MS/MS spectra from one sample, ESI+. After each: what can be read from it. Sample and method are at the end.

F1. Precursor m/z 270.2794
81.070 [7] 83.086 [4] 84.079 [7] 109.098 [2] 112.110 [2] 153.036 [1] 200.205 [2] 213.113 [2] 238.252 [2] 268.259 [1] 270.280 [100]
Tentative composition C17H36NO+. RT = 8.1 min

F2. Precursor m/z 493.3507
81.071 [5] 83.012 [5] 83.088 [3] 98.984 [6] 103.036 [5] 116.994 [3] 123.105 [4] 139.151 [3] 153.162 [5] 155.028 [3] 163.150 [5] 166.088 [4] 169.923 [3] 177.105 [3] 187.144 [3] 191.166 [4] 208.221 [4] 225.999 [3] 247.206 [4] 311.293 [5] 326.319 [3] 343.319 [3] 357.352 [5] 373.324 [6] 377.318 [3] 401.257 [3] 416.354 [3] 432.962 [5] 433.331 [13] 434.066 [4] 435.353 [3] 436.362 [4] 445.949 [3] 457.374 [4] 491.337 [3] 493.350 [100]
Tentative composition C27H50NaO6+. RT = 8.2 min

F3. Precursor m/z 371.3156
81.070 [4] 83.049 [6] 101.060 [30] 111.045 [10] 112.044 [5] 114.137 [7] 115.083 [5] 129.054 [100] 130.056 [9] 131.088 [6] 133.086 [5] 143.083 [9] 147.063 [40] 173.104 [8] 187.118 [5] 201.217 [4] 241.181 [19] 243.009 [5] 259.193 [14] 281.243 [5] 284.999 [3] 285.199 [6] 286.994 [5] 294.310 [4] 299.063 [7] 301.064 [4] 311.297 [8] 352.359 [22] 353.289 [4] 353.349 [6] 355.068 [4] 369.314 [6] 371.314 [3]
The ion is C22H43O4+. A better scan would help confirm this. (p = 0.96). RT = 8.4 min.
Peaks:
  371.314 C22H43O4+ precursor
  311.297 C20H39O2+ (C2H4O2 lost)
  241.181 C14H25O3+ (C8H18O lost)
  129.054 C6H9O3+
  111.045 C6H7O2+
  101.060 C5H9O2+
  83.049 C5H7O+
  81.070 C6H9+

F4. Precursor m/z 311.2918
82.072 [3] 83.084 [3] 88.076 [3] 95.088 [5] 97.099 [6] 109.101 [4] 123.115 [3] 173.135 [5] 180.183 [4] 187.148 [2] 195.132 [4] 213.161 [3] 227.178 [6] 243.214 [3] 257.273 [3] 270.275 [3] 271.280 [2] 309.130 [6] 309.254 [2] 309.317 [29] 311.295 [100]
Small ions: 109.101 C8H13+, 88.076 C4H10NO+. Formula: undetermined. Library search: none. RT = 8.1 min

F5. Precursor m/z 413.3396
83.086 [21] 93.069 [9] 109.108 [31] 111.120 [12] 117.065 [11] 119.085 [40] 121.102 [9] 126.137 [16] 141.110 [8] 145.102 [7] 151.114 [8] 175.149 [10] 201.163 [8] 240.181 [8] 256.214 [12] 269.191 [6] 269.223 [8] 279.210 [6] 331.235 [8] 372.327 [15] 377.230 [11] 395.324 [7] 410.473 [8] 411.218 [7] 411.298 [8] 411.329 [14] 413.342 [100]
The ion is C28H45O2+. A better scan would help confirm this. RT = 8.1 min

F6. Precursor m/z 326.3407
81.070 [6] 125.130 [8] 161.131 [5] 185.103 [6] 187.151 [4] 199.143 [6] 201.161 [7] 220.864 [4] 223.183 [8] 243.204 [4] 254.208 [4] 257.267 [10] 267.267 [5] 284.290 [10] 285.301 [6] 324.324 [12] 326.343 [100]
Tentative composition C21H44NO+. A better scan would help confirm this. RT = 8.4 min

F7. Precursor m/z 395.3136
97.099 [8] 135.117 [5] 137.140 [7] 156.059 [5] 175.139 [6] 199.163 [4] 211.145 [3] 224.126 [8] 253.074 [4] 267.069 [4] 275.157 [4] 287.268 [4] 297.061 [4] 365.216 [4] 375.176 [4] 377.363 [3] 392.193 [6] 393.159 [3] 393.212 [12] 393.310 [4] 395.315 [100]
Tentative composition C24H43O4+. A better scan would help confirm this. RT = 8.3 min

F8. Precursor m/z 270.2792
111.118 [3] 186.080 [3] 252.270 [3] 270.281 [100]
Ion C17H36NO+, likely [M+H]+ of C17H35NO; structure open. (p = 0.73). RT = 8.1 min.
Peaks:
  270.281 C17H36NO+ precursor
  252.270 C17H34N+ (H2O lost)
  111.118 C8H15+ (C9H21NO lost)

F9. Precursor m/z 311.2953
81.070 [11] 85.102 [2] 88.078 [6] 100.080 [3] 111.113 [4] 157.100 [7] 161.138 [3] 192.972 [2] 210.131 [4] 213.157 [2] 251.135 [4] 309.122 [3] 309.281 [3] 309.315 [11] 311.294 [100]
The ion is C20H39O2+. A better scan would help confirm this. RT = 8.1 min

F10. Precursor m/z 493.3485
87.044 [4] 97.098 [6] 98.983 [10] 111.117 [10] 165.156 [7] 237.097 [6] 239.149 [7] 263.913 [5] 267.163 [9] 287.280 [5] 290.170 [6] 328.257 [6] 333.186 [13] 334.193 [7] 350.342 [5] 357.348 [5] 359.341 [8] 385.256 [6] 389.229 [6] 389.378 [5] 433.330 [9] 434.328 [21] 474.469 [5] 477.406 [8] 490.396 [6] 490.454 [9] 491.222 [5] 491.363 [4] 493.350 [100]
Tentative composition C27H50NaO6+. A better scan would help confirm this. RT = 8.2 min

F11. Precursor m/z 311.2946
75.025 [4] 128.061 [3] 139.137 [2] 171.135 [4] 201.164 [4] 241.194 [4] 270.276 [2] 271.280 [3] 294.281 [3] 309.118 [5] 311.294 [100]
The ion is C20H39O2+. A better scan would help confirm this. RT = 8.1 min

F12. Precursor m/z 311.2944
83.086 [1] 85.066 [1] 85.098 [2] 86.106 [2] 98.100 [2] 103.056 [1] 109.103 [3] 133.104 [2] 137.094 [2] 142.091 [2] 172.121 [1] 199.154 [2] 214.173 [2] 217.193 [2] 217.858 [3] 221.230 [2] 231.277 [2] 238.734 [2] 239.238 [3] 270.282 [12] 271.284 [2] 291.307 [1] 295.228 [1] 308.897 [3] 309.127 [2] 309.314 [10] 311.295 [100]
Tentative composition C20H39O2+. RT = 8.2 min

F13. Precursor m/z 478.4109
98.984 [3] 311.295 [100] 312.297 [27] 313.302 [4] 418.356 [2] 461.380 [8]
The ion is C26H56NO6+. Some main peaks are unassigned, so the spectrum may be mixed. RT = 8.2 min

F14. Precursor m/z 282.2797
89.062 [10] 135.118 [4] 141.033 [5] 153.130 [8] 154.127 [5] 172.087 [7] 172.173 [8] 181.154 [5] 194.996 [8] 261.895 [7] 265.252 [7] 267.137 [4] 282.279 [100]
Tentative composition C18H36NO+. RT = 8.2 min

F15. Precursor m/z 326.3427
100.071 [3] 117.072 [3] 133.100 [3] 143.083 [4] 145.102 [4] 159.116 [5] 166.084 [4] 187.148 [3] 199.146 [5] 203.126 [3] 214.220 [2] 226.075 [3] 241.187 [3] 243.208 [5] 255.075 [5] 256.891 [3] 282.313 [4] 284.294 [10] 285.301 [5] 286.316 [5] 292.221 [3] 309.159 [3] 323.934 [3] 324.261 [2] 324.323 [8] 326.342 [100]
Tentative composition C21H44NO+. A better scan would help confirm this. RT = 8.3 min

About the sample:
Species: Homo sapiens
Mass spectrometer: maXis impact HD
Study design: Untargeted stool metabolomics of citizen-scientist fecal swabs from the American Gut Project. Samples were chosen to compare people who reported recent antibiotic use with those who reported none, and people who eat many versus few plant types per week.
Extract: 90% ethanol-water
Material: stool (fecal swab)
Method: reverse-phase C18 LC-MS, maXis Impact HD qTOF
Project: American Gut Phase 1 - Metabolomics
Tags: human, stool, fecal, metabolome
